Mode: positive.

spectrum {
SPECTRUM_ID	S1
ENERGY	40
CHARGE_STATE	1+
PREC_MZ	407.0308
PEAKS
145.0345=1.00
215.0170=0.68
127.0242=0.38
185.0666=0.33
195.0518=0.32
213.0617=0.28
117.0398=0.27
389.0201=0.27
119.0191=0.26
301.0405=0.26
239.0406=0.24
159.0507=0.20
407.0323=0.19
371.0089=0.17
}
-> Candidate ion formulas, none certain: C18H10F3N2O4S+, score 0.93. Top candidate: [M+H]+ of C18H9F3N2O4S. The spectrum may be mixed. tR 2.2 min.

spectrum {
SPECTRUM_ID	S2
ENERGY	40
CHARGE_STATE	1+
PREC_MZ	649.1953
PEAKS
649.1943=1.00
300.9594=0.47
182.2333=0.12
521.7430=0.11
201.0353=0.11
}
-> Best ion formula, uncertain: C25H38NaO18+. A better scan would help confirm this. (p = 0.83). tR 2.2 min.
Chance of each structure for C25H38O18 [M+Na]+: COc1cc(O)ccc1OC1OC(COC2OC(COC3OC(CO)C(O)C(O)C3O)C(O)C(O)C2O)C(O)C(O)C1O, p=13% | COc1cc(OC2OC(COC3OC(COC4OC(CO)C(O)C(O)C4O)C(O)C(O)C3O)C(O)C(O)C2O)ccc1O, p=4% | other, p=83%

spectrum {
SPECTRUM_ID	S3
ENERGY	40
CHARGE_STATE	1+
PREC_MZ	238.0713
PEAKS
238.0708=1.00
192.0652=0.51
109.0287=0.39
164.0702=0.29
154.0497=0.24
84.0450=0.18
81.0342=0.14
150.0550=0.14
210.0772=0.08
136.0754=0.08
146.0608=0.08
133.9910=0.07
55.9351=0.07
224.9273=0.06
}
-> Best ion formula, uncertain: C11H12NO5+. (p = 0.77). tR 2.2 min.
Annotated peaks: 238.0708 C11H12NO5+ (precursor) | 210.0772 C10H12NO4+ | 192.0652 C10H10NO3+ | 164.0702 C9H10NO2+ | 154.0497 C7H8NO3+ | 150.0550 C8H8NO2+ | 146.0608 C9H8NO+ | 136.0754 C8H10NO+ | 109.0287 C6H5O2+ | 84.0450 C4H6NO+ | 81.0342 C5H5O+

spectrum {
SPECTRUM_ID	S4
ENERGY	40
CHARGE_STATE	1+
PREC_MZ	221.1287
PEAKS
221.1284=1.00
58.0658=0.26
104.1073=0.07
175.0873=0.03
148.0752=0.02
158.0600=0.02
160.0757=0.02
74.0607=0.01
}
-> Likely formula C12H16N2O2 ([M+H]+, ion C12H17N2O2+). (p = 0.79). tR 2.2 min.
Chance of each structure for C12H16N2O2 [M+H]+: O=c1cccc2n1CC1CC2CN(CO)C1, p=46% | C[N+]1([O-])CC2CC(C1)c1cccc(=O)n1C2, p=3% | other, p=51%
Annotated peaks: 221.1284 C12H17N2O2+ (precursor) | 175.0873 C10H11N2O+ | 160.0757 C10H10NO+ | 158.0600 C10H8NO+ | 148.0752 C9H10NO+ | 74.0607 C3H8NO+ | 58.0658 C3H8N+

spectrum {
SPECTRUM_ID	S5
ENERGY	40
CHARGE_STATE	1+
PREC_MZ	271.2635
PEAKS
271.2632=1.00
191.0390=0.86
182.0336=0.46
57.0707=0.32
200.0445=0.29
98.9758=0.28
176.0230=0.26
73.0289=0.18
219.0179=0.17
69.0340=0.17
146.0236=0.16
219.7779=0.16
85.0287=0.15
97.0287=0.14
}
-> Best ion formula, uncertain: C17H35O2+. A better scan would help confirm this. Some main peaks are unassigned, so the spectrum may be mixed. tR 2.2 min.

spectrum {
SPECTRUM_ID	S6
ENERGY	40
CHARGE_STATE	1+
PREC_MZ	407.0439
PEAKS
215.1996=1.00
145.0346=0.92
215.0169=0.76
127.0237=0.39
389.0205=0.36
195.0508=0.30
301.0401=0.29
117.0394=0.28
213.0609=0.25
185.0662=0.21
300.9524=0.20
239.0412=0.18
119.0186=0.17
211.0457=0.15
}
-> Best ion formula, uncertain: C12H16NaO14+. This ion alone may not settle the call. The spectrum may be mixed. tR 2.2 min.

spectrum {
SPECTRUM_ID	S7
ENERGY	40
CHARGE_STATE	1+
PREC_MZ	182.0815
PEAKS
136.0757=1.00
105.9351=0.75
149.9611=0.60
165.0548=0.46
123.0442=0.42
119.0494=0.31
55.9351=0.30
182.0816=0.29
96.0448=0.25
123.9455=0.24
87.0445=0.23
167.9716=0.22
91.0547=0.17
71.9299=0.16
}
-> Tentatively Tyrosine, NC(Cc1ccc(O)cc1)C(=O)O (C9H11NO3, [M+H]+). Likely class: Carboxylic acids and derivatives. (p = 0.69) The spectrum may be mixed. tR 2.2 min.
Chance of each structure for C9H11NO3 [M+H]+: Tyrosine, NC(Cc1ccc(O)cc1)C(=O)O, p=69% | other, p=31%
Annotated peaks: 182.0816 C9H12NO3+ (precursor) | 165.0548 C9H9O3+ | 136.0757 C8H10NO+ | 123.0442 C7H7O2+ | 119.0494 C8H7O+ | 96.0448 C5H6NO+ | 91.0547 C7H7+ | 87.0445 C4H7O2+

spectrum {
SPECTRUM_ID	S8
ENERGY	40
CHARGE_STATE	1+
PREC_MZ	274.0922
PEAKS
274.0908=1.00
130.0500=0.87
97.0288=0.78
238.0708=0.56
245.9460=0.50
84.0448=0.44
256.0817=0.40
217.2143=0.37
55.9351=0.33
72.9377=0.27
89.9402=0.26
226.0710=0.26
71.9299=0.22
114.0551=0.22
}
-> Mass differences fit H2O to 256.0817, 2 H2O to 238.0708. Candidate ion formulas, none certain: C11H16NO7+, score 0.93. Top candidate: [M+H]+ of C11H15NO7. If C11H16NO7+: fragment formulas: 256.0817 C11H14NO6+, 238.0708 C11H12NO5+, 226.0710 C10H12NO5+, 130.0500 C5H8NO3+, 114.0551 C5H8NO2+, 97.0288 C5H5O2+, 84.0448 C4H6NO+. tR 2.2 min.

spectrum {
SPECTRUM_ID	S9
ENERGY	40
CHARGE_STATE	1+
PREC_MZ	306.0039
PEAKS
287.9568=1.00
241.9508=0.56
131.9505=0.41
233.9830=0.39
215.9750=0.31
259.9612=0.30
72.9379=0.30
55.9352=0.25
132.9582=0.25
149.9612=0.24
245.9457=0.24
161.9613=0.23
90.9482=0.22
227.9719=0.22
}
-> Likely inorganic or metal-containing ion. (p = 0.80) The spectrum may be mixed. tR 2.2 min.

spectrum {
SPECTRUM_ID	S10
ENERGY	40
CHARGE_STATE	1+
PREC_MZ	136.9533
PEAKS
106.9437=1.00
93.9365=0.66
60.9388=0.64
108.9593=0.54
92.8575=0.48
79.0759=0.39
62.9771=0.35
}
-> Likely inorganic or metal-containing ion. (p = 0.80) The spectrum may be mixed. tR 2.2 min.

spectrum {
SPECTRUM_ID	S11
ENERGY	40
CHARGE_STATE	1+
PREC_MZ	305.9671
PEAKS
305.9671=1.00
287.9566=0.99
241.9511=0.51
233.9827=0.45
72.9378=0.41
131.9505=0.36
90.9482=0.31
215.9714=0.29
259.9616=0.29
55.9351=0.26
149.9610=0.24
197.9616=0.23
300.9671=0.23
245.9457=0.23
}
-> Likely inorganic or metal-containing ion. (p = 0.80). tR 2.2 min.

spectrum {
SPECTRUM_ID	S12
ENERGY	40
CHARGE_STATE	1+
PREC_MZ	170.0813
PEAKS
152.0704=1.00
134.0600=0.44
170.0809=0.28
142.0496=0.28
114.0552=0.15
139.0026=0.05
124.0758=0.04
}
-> [M+H]+ of C8H11NO3, probably pyridoxine, Cc1ncc(CO)c(CO)c1O. Likely class: Pyridines and derivatives. (p = 0.86). tR 2.2 min.
Chance of each structure for C8H11NO3 [M+H]+: pyridoxine, Cc1ncc(CO)c(CO)c1O, p=86% | other, p=14%
Annotated peaks: 170.0809 C8H12NO3+ (precursor) | 152.0704 C8H10NO2+ | 142.0496 C6H8NO3+ | 134.0600 C8H8NO+ | 124.0758 C7H10NO+ | 114.0552 C5H8NO2+

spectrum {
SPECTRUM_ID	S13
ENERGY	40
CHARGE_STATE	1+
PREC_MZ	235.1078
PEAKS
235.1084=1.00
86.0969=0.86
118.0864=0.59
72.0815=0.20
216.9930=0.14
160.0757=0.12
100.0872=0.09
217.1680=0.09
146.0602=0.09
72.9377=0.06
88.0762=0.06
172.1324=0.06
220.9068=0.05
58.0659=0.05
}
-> Best ion formula, uncertain: C12H15N2O3+. The spectrum may be mixed. tR 2.2 min.

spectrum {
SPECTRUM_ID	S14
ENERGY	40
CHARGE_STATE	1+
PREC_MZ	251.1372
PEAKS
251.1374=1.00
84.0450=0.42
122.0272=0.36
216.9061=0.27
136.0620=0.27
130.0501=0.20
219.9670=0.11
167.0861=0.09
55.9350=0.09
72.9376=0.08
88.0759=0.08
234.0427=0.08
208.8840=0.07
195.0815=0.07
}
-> Best ion formula, uncertain: C11H20N2NaO3+. This ion alone may not settle the call. The spectrum may be mixed. tR 2.2 min.

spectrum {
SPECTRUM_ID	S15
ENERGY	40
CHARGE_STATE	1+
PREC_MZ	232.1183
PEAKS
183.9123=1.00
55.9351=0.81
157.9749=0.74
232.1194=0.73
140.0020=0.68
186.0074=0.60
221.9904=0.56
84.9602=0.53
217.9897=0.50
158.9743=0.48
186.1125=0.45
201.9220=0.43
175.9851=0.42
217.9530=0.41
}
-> Best ion formula, uncertain: C10H18NO5+. The call may need more than this one scan. Some main peaks are unassigned, so the spectrum may be mixed. The spectrum may be mixed. tR 2.3 min.

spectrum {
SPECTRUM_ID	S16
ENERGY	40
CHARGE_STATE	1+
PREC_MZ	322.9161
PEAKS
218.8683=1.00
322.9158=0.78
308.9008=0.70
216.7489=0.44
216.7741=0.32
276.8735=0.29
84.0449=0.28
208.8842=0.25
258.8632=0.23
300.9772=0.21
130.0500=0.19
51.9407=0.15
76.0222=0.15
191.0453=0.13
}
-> Likely inorganic or metal-containing ion. (p = 0.80). tR 2.3 min.

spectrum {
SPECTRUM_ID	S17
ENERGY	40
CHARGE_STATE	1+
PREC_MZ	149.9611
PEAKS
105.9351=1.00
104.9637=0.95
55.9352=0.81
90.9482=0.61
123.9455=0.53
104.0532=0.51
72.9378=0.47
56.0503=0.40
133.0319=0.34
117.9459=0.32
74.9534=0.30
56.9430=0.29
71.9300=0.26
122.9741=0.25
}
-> Likely inorganic or metal-containing ion. (p = 0.80). tR 2.3 min.

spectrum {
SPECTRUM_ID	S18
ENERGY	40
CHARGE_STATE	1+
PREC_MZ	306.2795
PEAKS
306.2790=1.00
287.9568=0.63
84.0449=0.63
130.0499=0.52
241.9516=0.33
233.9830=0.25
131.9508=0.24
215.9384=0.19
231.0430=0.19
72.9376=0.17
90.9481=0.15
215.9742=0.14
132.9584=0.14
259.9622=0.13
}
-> Fragments with one fitting formula: 84.0449 C4H6NO+. The spectrum may be mixed. tR 2.3 min.

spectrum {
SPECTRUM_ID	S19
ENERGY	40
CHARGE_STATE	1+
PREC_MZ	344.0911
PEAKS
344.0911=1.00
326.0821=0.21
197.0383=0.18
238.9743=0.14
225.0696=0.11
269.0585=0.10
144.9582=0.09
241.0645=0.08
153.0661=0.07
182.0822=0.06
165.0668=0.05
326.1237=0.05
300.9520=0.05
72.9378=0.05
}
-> Best ion formula, uncertain: C13H18N3O6S+. A better scan would help confirm this. (p = 0.71). tR 2.3 min.
Annotated peaks: 344.0911 C13H18N3O6S+ (precursor) | 326.0821 C13H16N3O5S+ | 241.0645 C10H13N2O3S+ | 225.0696 C10H13N2O2S+ | 197.0383 C8H9N2O2S+ | 182.0822 C9H12NO3+ | 165.0668 C8H9N2O2+ | 153.0661 C7H9N2O2+

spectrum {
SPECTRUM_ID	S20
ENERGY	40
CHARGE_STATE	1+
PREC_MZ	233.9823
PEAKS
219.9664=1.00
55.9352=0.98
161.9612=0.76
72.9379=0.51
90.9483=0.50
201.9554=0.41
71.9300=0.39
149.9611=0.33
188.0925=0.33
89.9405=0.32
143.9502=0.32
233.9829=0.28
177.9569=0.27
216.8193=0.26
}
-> Likely inorganic or metal-containing ion. (p = 0.80). tR 2.3 min.

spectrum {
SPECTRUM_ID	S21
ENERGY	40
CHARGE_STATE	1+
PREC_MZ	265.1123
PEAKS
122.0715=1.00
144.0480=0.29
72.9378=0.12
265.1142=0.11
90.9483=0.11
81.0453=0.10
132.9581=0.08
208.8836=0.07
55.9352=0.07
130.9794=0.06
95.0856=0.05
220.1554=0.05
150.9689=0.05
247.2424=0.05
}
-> Best ion formula, uncertain: C12H17N4OS+. Likely class: Diazines. (p = 0.89) The spectrum may be mixed. tR 2.3 min.
Annotated peaks: 265.1142 C12H17N4OS+ (precursor) | 144.0480 C6H10NOS+ | 122.0715 C6H8N3+ | 95.0856 C7H11+ | 81.0453 C4H5N2+

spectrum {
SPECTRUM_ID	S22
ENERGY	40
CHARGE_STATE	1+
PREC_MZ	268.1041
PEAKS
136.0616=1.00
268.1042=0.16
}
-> [M+H]+ of C10H13N5O4, probably Adenosine, Nc1ncnc2c1ncn2C1OC(CO)C(O)C1O. (p = 0.75). tR 2.3 min.
Chance of each structure for C10H13N5O4 [M+H]+: Adenosine, Nc1ncnc2c1ncn2C1OC(CO)C(O)C1O, p=75% | other, p=25%
Annotated peaks: 268.1042 C10H14N5O4+ (precursor) | 136.0616 C5H6N5+ protonated adenine

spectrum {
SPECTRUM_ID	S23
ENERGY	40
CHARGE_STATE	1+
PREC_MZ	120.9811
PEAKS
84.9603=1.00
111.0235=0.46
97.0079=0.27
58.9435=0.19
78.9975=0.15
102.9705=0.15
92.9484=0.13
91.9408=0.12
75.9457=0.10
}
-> Likely inorganic or metal-containing ion. A better scan would help confirm this. (p = 0.78) The spectrum may be mixed. tR 2.3 min.

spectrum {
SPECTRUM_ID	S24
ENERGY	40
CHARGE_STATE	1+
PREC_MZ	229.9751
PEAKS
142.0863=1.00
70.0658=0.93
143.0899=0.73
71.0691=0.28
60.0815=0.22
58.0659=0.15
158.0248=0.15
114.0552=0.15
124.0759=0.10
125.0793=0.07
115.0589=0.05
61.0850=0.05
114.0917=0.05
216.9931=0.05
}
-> Unassigned. The spectrum may be mixed. tR 2.3 min.

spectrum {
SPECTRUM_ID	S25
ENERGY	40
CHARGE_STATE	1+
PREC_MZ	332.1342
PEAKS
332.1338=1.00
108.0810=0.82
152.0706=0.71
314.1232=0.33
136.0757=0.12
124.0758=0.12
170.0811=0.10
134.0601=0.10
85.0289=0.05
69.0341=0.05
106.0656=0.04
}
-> [M+H]+ of C14H21NO8; a weak lead is Pyridoxine + O-Hex, Cc1ncc(COC2OC(CO)C(O)C(O)C2O)c(CO)c1O or something close to it. Likely class: Pyridines and derivatives. (p = 0.68). tR 2.3 min.
Chance of each structure for C14H21NO8 [M+H]+: Pyridoxine + O-Hex, Cc1ncc(COC2OC(CO)C(O)C(O)C2O)c(CO)c1O, p=24% | Cc1ncc(COCC2OC(O)C(O)C(O)C2O)c(CO)c1O, p=6% | Cc1ncc(COC2(CO)OC(CO)C(O)C2O)c(CO)c1O, p=4% | other, p=66%
Annotated peaks: 332.1338 C14H22NO8+ (precursor) | 314.1232 C14H20NO7+ | 170.0811 C8H12NO3+ | 152.0706 C8H10NO2+ | 136.0757 C8H10NO+ | 134.0601 C8H8NO+ | 124.0758 C7H10NO+ | 108.0810 C7H10N+ | 106.0656 C7H8N+ | 85.0289 C4H5O2+ | 69.0341 C4H5O+

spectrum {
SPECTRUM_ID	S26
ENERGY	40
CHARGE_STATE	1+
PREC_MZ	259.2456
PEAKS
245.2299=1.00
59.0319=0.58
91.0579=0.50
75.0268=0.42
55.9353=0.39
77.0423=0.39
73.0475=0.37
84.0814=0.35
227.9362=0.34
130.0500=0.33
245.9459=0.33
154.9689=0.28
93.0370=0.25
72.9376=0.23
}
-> Unassigned. The spectrum may be mixed. tR 2.3 min.

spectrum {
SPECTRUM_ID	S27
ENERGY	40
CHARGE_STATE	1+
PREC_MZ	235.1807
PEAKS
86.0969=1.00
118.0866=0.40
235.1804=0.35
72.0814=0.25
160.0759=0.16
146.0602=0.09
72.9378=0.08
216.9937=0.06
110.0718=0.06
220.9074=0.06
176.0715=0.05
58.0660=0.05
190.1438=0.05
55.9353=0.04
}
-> Likely formula C14H22N2O ([M+H]+, ion C14H23N2O+). Likely class: Carboxylic acids and derivatives. (p = 0.89) The spectrum may be mixed. tR 2.3 min.
Chance of each structure: (2-anilino-2-oxoethyl)-triethylazanium, CC[N+](CC)(CC)CC(=O)Nc1ccccc1 as [M]+, p=7% | 2-(diethylamino)-N-(2-phenylethyl)acetamide, CCN(CC)CC(=O)NCCc1ccccc1 as [M+H]+, p=4% | other, p=89%
Annotated peaks: 235.1804 C14H23N2O+ (precursor) | 86.0969 C5H12N+ | 72.0814 C4H10N+ | 58.0660 C3H8N+

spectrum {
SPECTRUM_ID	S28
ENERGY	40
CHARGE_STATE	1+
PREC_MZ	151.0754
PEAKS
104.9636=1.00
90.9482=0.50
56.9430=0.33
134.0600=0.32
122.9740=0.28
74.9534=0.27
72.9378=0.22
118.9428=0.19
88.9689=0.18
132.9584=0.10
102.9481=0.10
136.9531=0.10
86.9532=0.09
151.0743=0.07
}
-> Likely inorganic or metal-containing ion. (p = 0.80) The spectrum may be mixed. tR 2.3 min.

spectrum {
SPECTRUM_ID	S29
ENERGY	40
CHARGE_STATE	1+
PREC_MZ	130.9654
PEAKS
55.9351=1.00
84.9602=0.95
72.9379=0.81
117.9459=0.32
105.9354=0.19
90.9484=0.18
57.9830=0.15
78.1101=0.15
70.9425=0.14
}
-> Likely inorganic or metal-containing ion. (p = 0.80) The spectrum may be mixed. tR 2.3 min.

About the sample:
Organism or sample type: Triticum aestivum
Acquired on: Thermo Q Exactive HF-X Orbitrap
Material: grain
Method: positive polarity, C18
Extract: 80% methanol
Strain: Zhoumai 22
Sample: sample source: wheat grains; cultivar: ZM22
Data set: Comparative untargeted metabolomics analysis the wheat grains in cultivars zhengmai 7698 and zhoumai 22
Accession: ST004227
